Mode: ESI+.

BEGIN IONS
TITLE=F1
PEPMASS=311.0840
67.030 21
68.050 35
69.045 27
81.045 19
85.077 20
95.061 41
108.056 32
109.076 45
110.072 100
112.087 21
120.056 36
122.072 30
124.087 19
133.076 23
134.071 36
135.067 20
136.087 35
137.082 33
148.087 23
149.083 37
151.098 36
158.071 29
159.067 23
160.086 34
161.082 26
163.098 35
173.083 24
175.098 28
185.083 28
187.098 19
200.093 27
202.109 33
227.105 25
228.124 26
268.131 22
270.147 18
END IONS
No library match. Formula: undetermined. By mass alone: 109.076 C6H9N2+, 95.061 C5H7N2+, 85.077 C4H9N2+, 81.045 C4H5N2+, 69.045 C3H5N2+, 68.050 C4H6N+, 67.030 C3H3N2+. Retention 676 s.

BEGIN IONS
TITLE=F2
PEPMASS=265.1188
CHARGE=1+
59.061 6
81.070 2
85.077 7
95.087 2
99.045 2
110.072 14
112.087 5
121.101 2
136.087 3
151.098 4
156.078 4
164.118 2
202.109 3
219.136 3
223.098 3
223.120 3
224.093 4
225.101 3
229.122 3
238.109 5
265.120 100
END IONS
Ion formula probably C13H17N2O4+. This scan alone may not settle the call. Retention 676 s.
Fragment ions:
- 265.120 C13H17N2O4+ precursor
- 238.109 C12H16NO4+ loss of HCN
- 225.101 C11H15NO4+•
- 224.093 C11H14NO4+ loss of C2H3N
- 223.120 C12H17NO3+•
- 223.098 C12H15O4+ loss of CH2N2
- 121.101 C9H13+ loss of C4H4N2O4
- 99.045 C5H7O2+ loss of C8H10N2O2
- 95.087 C7H11+ loss of C6H6N2O4
- 85.077 C4H9N2+ loss of C9H8O4
- 81.070 C6H9+ loss of C7H8N2O4
- 59.061 C2H7N2+

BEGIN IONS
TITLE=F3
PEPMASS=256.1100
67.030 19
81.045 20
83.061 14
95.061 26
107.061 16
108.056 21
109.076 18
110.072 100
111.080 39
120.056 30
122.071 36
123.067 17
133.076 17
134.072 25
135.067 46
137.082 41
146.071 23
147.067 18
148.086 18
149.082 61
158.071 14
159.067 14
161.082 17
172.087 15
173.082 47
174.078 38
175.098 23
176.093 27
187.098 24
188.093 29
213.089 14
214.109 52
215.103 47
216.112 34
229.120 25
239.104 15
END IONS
Reads as magnesium adduct ion (MgC18H16+). Retention 676 s.

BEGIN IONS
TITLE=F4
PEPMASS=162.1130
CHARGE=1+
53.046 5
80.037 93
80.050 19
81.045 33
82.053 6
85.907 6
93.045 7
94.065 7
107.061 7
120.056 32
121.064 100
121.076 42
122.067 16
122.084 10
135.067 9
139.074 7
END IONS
The ion is C7H16NO3+. This scan alone may not settle the call. Much of the strong signal is not assigned to this ion. Retention 676 s.

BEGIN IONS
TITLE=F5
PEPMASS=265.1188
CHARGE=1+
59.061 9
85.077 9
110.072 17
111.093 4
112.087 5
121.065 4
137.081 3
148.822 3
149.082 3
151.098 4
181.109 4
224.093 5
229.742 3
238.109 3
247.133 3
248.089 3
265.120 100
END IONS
Ion formula probably C13H17N2O4+. This scan alone may not settle the call. Retention 677 s.
Fragment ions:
- 265.120 C13H17N2O4+ precursor
- 224.093 C11H14NO4+ loss of C2H3N
- 181.109 C10H15NO2+•
- 137.081 C5H13O4+ loss of C8H4N2
- 121.065 C8H9O+ loss of C5H8N2O3
- 85.077 C4H9N2+ loss of C9H8O4
- 59.061 C2H7N2+

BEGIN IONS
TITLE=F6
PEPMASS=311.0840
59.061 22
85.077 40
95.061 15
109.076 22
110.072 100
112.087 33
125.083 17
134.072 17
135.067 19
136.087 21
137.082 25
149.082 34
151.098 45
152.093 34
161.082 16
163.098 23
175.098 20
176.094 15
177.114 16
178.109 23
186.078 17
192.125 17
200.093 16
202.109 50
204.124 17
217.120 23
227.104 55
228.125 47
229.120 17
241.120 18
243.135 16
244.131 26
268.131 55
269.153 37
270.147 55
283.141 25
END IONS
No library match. Formula: undetermined. By mass alone: 109.076 C6H9N2+, 95.061 C5H7N2+, 85.077 C4H9N2+, 59.061 C2H7N2+. Retention 677 s.

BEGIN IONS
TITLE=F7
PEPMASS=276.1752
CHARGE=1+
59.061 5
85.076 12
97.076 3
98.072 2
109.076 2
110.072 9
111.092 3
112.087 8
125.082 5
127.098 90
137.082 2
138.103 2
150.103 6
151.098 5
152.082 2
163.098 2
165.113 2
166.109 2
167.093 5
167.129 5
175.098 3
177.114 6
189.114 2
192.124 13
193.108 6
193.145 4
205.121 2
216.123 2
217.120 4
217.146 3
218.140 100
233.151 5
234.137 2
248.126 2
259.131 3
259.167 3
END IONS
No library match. Formula: undetermined. By mass alone: 85.076 C4H9N2+, 59.061 C2H7N2+. Retention 677 s.

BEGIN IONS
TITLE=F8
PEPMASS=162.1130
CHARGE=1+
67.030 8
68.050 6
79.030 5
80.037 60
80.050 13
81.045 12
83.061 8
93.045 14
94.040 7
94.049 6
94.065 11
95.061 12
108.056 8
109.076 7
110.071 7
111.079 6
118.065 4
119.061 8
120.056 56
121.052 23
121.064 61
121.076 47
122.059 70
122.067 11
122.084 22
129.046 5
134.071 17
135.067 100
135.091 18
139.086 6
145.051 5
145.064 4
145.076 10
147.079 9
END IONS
The ion is C7H16NO3+. This scan alone may not settle the call. Retention 678 s.

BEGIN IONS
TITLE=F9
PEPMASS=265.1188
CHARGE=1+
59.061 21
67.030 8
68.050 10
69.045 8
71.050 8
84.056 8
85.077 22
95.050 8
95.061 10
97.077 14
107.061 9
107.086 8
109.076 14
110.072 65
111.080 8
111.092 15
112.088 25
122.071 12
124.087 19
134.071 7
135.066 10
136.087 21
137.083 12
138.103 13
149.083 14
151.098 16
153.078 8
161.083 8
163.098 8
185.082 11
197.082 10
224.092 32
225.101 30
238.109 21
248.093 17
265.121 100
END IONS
Ion formula probably C13H17N2O4+. This scan alone may not settle the call. Retention 678 s.
Fragment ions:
- 265.121 C13H17N2O4+ precursor
- 248.093 C13H14NO4+ loss of NH3
- 238.109 C12H16NO4+ loss of HCN
- 225.101 C11H15NO4+•
- 224.092 C11H14NO4+ loss of C2H3N
- 197.082 C10H13O4+ loss of C3H4N2
- 185.082 C12H11NO+•
- 161.083 C10H11NO+•
- 153.078 C8H11NO2+•
- 151.098 C9H13NO+•
- 149.083 C9H11NO+•
- 137.083 C8H11NO+•
- 135.066 C5H11O4+ loss of C8H6N2
- 111.092 C6H11N2+ loss of C7H6O4
- 111.080 C7H11O+ loss of C6H6N2O3
- 109.076 C6H9N2+ loss of C7H8O4
- 107.086 C8H11+ loss of C5H6N2O4
- 107.061 C6H7N2+ loss of C7H10O4
- 97.077 C5H9N2+ loss of C8H8O4
- 95.061 C5H7N2+ loss of C8H10O4
- 95.050 C6H7O+ loss of C7H10N2O3
- 85.077 C4H9N2+ loss of C9H8O4
- 71.050 C4H7O+ loss of C9H10N2O3
- 69.045 C3H5N2+ loss of C10H12O4
- 68.050 C4H6N+ loss of C9H11NO4
- 67.030 C3H3N2+ loss of C10H14O4
- 59.061 C2H7N2+

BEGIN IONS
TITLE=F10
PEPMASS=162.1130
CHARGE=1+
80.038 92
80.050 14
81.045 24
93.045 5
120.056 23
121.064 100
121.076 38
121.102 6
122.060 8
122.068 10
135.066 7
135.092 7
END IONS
Ion formula probably C7H16NO3+. The call may need more than this one scan. Much of the strong signal is not assigned to this ion. Retention 680 s.

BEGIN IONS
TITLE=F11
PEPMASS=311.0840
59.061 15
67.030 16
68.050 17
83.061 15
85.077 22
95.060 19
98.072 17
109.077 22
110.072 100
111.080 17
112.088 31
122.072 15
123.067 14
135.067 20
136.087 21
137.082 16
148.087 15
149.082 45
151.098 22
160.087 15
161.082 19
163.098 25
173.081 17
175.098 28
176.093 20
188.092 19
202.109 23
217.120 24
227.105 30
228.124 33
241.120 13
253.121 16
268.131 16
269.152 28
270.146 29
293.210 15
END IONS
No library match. Formula: undetermined. By mass alone: 136.087 C7H10N3+, 109.077 C6H9N2+, 95.060 C5H7N2+, 85.077 C4H9N2+, 83.061 C4H7N2+, 68.050 C4H6N+, 67.030 C3H3N2+, 59.061 C2H7N2+. Retention 681 s.

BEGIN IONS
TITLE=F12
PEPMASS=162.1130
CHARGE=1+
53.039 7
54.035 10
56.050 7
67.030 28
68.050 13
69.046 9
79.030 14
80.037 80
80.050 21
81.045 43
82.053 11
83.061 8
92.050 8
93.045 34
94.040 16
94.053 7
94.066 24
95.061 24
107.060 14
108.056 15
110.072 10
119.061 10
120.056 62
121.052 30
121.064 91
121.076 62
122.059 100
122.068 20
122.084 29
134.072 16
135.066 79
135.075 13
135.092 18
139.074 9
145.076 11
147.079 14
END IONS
Ion formula probably C7H16NO3+. The call may need more than this one scan. Much of the strong signal is not assigned to this ion. Retention 681 s.

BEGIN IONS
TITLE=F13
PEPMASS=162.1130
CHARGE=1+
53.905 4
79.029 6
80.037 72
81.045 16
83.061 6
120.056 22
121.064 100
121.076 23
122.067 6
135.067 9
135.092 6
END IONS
Ion formula probably C7H16NO3+. The call may need more than this one scan. Much of the strong signal is not assigned to this ion. Retention 681 s.

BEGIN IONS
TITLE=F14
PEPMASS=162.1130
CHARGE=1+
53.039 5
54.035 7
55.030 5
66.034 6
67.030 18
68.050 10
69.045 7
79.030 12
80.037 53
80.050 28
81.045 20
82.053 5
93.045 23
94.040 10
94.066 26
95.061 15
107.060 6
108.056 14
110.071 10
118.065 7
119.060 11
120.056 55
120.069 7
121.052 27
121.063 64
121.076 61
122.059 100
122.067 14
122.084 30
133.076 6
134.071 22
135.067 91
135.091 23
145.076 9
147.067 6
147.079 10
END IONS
Ion formula probably C7H16NO3+. The call may need more than this one scan. Much of the strong signal is not assigned to this ion. Retention 683 s.

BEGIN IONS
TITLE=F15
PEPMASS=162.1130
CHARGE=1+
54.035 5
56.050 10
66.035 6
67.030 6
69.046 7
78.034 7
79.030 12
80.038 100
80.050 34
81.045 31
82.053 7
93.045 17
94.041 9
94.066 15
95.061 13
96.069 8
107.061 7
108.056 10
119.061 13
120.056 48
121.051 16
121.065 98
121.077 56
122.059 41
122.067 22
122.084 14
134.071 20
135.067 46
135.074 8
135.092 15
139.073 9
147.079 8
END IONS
Ion formula probably C7H16NO3+. The call may need more than this one scan. Much of the strong signal is not assigned to this ion. Retention 683 s.

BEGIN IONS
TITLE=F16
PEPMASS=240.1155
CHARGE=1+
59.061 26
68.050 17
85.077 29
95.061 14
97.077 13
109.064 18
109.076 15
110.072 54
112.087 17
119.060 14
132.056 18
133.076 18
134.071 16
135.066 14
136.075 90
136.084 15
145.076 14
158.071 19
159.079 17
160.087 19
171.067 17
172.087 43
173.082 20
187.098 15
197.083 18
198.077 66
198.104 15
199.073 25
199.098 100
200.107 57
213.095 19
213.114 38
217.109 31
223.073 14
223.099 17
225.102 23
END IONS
Reads as calcium adduct ion (CaC10H20N2O2+). Retention 683 s.

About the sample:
Source given for the study: chemicals
Acquired on: Q Exactive Plus
Dose: 10 uM
Time: 10080 min
Material: carnitine
Setting: Bench surface
Title: Swabbing Project Massive Documents data
